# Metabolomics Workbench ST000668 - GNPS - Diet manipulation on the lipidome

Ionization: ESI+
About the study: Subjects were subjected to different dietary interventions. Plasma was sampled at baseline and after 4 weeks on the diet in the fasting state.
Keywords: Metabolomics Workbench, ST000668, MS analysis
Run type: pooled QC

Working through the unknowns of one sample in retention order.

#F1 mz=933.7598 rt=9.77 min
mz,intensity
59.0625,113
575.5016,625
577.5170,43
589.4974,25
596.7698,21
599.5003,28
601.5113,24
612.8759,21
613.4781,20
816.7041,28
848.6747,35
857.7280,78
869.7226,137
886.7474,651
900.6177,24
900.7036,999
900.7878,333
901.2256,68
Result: Composition C59H101N2O6+; not identified further. This ion alone may not settle the call.

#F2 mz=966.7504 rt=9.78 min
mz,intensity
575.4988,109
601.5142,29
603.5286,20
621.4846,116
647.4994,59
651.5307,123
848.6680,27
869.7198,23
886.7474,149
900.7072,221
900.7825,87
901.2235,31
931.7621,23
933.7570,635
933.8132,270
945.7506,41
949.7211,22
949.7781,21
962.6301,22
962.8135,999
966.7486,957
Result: Best ion formula, uncertain: C63H100NO6+.

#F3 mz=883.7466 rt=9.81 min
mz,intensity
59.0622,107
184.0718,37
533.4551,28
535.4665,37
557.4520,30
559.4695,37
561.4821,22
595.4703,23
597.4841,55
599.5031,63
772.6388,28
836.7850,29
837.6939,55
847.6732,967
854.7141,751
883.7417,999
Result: Composition C55H99N2O6+; not identified further. This ion alone may not settle the call.

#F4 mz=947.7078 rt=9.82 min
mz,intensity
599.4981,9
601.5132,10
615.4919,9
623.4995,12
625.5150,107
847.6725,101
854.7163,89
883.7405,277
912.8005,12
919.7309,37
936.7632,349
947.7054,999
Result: Composition C61H96NaO6+; not identified further. This ion alone may not settle the call.

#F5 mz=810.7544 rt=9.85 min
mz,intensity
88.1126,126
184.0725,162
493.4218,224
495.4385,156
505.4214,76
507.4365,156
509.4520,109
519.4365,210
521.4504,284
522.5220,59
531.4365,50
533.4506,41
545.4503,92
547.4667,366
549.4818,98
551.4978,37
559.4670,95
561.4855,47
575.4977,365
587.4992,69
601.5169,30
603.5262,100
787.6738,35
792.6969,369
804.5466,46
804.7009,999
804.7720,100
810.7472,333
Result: Best ion formula, uncertain: C50H100NO6+. This scan alone may not settle the call. Some main peaks are unassigned, so the spectrum may be mixed.

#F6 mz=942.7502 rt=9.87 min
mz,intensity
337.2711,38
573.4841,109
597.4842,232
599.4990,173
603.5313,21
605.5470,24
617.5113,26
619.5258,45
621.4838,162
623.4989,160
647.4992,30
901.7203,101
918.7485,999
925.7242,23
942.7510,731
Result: Composition C61H100NO6+; not identified further.

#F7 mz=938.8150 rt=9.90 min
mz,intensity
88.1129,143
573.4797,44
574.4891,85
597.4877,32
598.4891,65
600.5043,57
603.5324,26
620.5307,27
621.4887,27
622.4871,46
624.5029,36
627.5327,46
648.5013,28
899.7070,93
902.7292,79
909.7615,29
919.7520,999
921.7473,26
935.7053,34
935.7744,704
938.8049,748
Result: Best ion formula, uncertain: C60H108NO6+. Some main peaks are unassigned, so the spectrum may be mixed.

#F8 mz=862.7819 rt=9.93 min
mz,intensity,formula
88.1131,406,
263.2365,36,
265.2535,24,
313.2725,32,
519.4384,599,C33H59O4+
521.4550,999,C33H61O4+
523.4696,37,
545.4525,313,
547.4707,444,C35H63O4+
549.4867,150,C35H65O4+
551.5013,950,C35H67O4+
573.4846,383,
575.5005,620,C37H67O4+
577.5139,331,
589.4808,71,
601.5172,668,
603.5321,182,C39H71O4+
783.6890,21,
801.6924,54,
818.7168,79,C51H96NO6+ (loss of C3H8)
845.7173,224,
860.0090,24,
Result: Best ion formula, uncertain: C54H104NO6+.

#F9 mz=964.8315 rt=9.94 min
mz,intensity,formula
88.1131,155,
549.4841,47,C35H65O4+
551.4998,389,C35H67O4+
575.5001,127,C37H67O4+
577.5170,95,C37H69O4+
589.4788,29,
603.5340,62,C39H71O4+
845.7179,74,
862.6879,155,
862.7627,999,C57H100NO4+
964.8267,995,C62H110NO6+ (precursor)
Result: Best ion formula, uncertain: C62H110NO6+.
Possible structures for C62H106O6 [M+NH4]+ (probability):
1,2-bis(3,4-didodecoxyphenyl)ethane-1,2-dione, CCCCCCCCCCCCOc1ccc(C(=O)C(=O)c2ccc(OCCCCCCCCCCCC)c(OCCCCCCCCCCCC)c2)cc1OCCCCCCCCCCCC, p=0.10
CCCCCCCCC=CCCCCCCCC(=O)OCCc1ccc(OC(=O)CCCCCCCC=CCCCCCCCC)c(OC(=O)CCCCCCCC=CCCCCCCCC)c1, p=0.05
something else, p=0.85

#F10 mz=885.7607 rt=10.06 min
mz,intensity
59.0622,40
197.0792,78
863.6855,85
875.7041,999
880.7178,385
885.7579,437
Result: Best ion formula, uncertain: C55H101N2O6+. This ion alone may not settle the call. Some main peaks are unassigned, so the spectrum may be mixed.

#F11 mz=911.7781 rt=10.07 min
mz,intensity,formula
59.0627,39,
263.2346,30,
337.2697,23,
597.4823,173,C34H65N2O6+
599.4984,999,
601.5133,211,C34H69N2O6+
879.7341,119,C56H97NO6+•
896.7645,35,
911.7756,285,C57H103N2O6+ (precursor)
Result: Best ion formula, uncertain: C57H103N2O6+. This ion alone may not settle the call.

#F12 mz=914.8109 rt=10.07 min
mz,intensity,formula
88.1130,175,
577.5117,24,
597.4852,130,
599.5000,999,C39H67O4+
601.5145,247,C39H69O4+
603.5307,799,C39H71O4+
605.5486,37,
615.4968,41,C39H67O5+
879.7392,138,
896.7625,37,
897.7471,148,
911.7756,860,
Result: C58H108NO6+; most likely C58H104O6 as [M+NH4]+. No structure assigned. This scan alone may not settle the call.

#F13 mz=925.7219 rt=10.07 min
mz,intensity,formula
337.2714,37,
339.2883,37,
573.4828,73,
575.4998,284,
597.4825,22,
599.5002,315,
601.5145,225,
621.4844,111,
623.4975,222,C39H68NaO4+
625.5152,92,
647.5004,87,
649.5159,43,
903.7359,154,
920.7646,999,
925.7290,730,C59H98NaO6+ (precursor)
Result: Composition C59H98NaO6+; not identified further. Likely class: Glycerolipids.

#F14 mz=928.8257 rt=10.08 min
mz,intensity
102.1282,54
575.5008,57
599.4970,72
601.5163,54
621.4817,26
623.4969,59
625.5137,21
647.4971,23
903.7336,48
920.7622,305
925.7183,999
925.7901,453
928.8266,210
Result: Best ion formula, uncertain: C59H110NO6+. This scan alone may not settle the call. Some main peaks are unassigned, so the spectrum may be mixed.

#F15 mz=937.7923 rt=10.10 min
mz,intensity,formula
59.0627,75,
598.4839,33,
599.4908,100,C38H65NO4+•
600.4987,160,C38H66NO4+
601.5065,205,C38H67NO4+•
602.5104,198,C38H68NO4+
603.5191,83,
604.5246,57,
832.7310,32,
882.7455,188,
890.8063,38,
899.6820,40,
899.7734,999,C56H103N2O6+ (loss of C3H2)
937.7910,543,C59H105N2O6+ (precursor)
Result: Best ion formula, uncertain: C59H105N2O6+. This ion alone may not settle the call.

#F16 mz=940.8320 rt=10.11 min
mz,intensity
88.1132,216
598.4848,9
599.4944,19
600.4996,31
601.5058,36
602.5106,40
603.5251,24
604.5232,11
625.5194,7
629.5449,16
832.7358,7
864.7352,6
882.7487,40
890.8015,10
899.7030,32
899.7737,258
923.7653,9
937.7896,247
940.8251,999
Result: Best ion formula, uncertain: C60H110NO6+.

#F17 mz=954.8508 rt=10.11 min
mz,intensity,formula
102.1283,148,
629.5449,20,
899.7729,96,
937.7892,125,
940.6995,21,
940.8246,999,C60H110NO6+ (loss of CH2)
954.8418,438,C61H112NO6+ (precursor)
Result: Best ion formula, uncertain: C61H112NO6+.

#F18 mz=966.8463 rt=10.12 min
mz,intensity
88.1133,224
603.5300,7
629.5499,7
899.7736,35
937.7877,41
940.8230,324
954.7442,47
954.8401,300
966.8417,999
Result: Best ion formula, uncertain: C62H112NO6+. This scan alone may not settle the call.

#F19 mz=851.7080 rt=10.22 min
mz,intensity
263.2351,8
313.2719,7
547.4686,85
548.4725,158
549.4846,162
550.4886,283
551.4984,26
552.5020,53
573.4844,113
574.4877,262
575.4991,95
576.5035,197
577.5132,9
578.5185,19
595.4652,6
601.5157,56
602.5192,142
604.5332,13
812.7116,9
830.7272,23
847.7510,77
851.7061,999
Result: Best ion formula, uncertain: C53H96NaO6+.
